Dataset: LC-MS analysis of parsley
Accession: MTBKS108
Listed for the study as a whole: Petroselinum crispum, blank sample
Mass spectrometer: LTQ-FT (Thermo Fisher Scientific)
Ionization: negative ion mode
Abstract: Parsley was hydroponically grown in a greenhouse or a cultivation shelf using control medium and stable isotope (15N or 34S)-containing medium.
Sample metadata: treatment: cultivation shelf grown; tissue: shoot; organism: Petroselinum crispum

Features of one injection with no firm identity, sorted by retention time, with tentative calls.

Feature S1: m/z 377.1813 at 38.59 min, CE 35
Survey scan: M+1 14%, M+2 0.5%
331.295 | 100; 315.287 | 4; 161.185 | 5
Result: Ion formula probably C17H29O9-. A better scan would help confirm this. Some main peaks are unassigned, so the spectrum may be mixed.

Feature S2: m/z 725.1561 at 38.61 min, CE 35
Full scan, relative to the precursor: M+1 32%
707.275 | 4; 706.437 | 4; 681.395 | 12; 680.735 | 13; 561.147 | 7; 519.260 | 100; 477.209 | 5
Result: Ion formula probably C29H32F3O18-. This ion alone may not settle the call. Some main peaks are unassigned, so the spectrum may be mixed.

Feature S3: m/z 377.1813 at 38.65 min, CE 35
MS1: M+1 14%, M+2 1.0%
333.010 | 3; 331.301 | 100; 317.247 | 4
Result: Ion formula probably C17H29O9-. A better scan would help confirm this. Some main peaks are unassigned, so the spectrum may be mixed.

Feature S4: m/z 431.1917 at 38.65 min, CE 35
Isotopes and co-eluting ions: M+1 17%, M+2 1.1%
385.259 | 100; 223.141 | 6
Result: Ion formula probably C20H31O10-. A better scan would help confirm this. Some main peaks are unassigned, so the spectrum may be mixed.

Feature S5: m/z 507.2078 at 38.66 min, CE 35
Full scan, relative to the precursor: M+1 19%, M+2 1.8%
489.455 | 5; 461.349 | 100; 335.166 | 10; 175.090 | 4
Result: Ion formula probably C22H35O13-. A better scan would help confirm this. Some main peaks are unassigned, so the spectrum may be mixed.

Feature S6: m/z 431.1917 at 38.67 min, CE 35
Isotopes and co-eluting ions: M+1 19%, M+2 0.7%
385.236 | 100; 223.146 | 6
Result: Ion formula probably C20H31O10-. A better scan would help confirm this. Some main peaks are unassigned, so the spectrum may be mixed.

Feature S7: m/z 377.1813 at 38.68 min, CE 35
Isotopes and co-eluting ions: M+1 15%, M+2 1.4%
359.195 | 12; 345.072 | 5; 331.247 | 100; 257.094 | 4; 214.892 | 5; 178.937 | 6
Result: Ion formula probably C17H29O9-. A better scan would help confirm this. Some main peaks are unassigned, so the spectrum may be mixed.

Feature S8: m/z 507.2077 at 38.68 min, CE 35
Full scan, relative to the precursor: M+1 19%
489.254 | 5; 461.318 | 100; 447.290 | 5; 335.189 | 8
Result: Ion formula probably C22H35O13-. A better scan would help confirm this. Some main peaks are unassigned, so the spectrum may be mixed.

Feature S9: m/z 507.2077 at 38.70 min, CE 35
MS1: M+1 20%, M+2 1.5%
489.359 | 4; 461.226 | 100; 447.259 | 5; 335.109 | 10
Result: Ion formula probably C22H35O13-. A better scan would help confirm this. Some main peaks are unassigned, so the spectrum may be mixed.

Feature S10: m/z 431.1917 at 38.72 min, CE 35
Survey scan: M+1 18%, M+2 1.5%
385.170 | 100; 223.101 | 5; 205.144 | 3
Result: Composition C20H31O10-; not identified further. A better scan would help confirm this. Some main peaks are unassigned, so the spectrum may be mixed.

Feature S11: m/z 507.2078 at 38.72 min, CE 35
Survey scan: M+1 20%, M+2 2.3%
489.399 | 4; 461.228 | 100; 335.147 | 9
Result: Ion formula probably C22H35O13-. A better scan would help confirm this. Some main peaks are unassigned, so the spectrum may be mixed.

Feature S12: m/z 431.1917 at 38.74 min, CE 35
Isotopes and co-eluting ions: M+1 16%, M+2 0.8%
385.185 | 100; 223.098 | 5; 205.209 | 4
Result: Ion formula probably C20H31O10-. A better scan would help confirm this.

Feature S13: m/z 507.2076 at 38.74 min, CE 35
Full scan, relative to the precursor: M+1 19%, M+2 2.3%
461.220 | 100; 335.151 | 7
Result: Ion formula probably C22H35O13-. A better scan would help confirm this. Some main peaks are unassigned, so the spectrum may be mixed.

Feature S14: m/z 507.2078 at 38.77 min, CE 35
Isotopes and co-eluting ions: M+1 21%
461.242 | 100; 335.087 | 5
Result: Ion formula probably C22H35O13-. A better scan would help confirm this. Some main peaks are unassigned, so the spectrum may be mixed.

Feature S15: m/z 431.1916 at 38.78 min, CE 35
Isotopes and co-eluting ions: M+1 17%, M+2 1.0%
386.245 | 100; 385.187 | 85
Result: Ion formula probably C20H31O10-. Some main peaks are unassigned, so the spectrum may be mixed.

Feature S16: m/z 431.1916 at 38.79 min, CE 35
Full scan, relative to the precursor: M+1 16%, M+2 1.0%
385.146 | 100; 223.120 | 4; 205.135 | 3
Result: Ion formula probably C20H31O10-. A better scan would help confirm this. Some main peaks are unassigned, so the spectrum may be mixed.

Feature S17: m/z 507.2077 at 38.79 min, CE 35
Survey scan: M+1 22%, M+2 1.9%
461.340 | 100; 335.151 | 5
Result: Ion formula probably C22H35O13-. A better scan would help confirm this. Some main peaks are unassigned, so the spectrum may be mixed.

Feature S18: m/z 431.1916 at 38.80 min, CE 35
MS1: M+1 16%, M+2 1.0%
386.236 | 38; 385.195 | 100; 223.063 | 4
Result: Composition C20H31O10-; not identified further. A better scan would help confirm this. Some main peaks are unassigned, so the spectrum may be mixed.

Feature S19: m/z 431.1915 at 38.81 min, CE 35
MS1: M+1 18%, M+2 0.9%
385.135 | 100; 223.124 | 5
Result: Composition C20H31O10-; not identified further. A better scan would help confirm this. Some main peaks are unassigned, so the spectrum may be mixed.

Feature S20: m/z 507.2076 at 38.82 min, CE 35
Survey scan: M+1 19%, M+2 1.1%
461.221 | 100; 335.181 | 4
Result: Ion formula probably C22H35O13-. A better scan would help confirm this. Some main peaks are unassigned, so the spectrum may be mixed.

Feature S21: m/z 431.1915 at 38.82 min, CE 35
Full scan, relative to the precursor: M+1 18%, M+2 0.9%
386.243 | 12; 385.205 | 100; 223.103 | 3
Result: Composition C20H31O10-; not identified further. A better scan would help confirm this. Some main peaks are unassigned, so the spectrum may be mixed.

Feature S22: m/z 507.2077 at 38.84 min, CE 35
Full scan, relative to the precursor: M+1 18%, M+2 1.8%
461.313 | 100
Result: Composition C22H35O13-; not identified further. A better scan would help confirm this. Some main peaks are unassigned, so the spectrum may be mixed.

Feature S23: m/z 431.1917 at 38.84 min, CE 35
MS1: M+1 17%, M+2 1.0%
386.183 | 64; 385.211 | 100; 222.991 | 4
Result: Composition C20H31O10-; not identified further. A better scan would help confirm this. Some main peaks are unassigned, so the spectrum may be mixed.

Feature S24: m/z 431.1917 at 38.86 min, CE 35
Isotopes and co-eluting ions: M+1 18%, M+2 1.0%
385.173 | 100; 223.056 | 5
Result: Composition C20H31O10-; not identified further. A better scan would help confirm this. Some main peaks are unassigned, so the spectrum may be mixed.

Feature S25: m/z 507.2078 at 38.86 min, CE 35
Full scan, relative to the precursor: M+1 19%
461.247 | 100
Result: Composition C22H35O13-; not identified further. A better scan would help confirm this. Some main peaks are unassigned, so the spectrum may be mixed.
